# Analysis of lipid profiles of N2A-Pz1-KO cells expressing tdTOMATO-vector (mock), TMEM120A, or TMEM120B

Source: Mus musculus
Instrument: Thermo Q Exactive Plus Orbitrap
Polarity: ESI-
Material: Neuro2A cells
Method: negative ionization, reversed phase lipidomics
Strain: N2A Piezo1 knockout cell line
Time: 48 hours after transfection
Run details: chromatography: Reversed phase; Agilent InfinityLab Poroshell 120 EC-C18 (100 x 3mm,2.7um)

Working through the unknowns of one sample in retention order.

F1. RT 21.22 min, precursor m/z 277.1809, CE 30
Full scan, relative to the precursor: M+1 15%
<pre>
[277.181, 1.000] precursor
[205.160, 0.061] C14H21O- (loss of C3H4O2)
[121.029, 0.045] C7H5O2- (loss of C10H20O)
[97.031, 0.048]
[73.906, 0.034]
[59.014, 0.214] C2H3O2-
</pre>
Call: Ion C17H25O3-, likely [M-H]- of C17H26O3; structure open. (p = 0.76)

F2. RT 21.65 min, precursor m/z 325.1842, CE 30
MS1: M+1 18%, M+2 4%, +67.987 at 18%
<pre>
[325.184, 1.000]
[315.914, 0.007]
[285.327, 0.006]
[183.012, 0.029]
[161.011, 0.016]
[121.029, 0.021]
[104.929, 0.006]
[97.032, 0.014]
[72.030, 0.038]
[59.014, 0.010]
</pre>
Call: Ion C18H29O3S-, likely [M-H]- of C18H30O3S; structure open.

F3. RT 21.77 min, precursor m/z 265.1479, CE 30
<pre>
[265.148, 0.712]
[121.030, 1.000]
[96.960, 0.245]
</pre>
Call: Ion formula C12H25O4S-; adduct and structure open. The spectrum may be mixed.

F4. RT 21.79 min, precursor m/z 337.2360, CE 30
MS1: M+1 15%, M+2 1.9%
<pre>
[337.237, 0.181] precursor
[255.233, 1.000] C16H31O2- (loss of C2H3NaO2)
[59.014, 0.125] C2H3O2-
</pre>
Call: Best ion formula, uncertain: C18H34NaO4-. Another ion of the same compound would help confirm this. (p = 0.69)

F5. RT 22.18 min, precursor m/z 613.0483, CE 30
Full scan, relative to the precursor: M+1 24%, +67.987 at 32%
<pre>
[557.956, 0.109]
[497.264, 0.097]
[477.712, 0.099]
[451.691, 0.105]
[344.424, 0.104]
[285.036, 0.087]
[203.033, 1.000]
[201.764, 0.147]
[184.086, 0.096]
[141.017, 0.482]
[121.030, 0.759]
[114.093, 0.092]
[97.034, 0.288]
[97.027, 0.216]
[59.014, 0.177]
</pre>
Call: Small ions: 114.093 C6H12NO-, 59.014 C2H3O2-.

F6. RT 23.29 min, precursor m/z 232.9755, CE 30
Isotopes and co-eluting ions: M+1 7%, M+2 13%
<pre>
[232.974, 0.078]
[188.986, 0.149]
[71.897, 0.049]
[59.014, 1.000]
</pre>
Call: Neutral losses: CO2 to 188.986. Small ions: 59.014 C2H3O2-. Tentative formulas, best first: C7H5O7S- (score 0.53, explains 75%). The first would be C7H6O7S as [M-H]-.
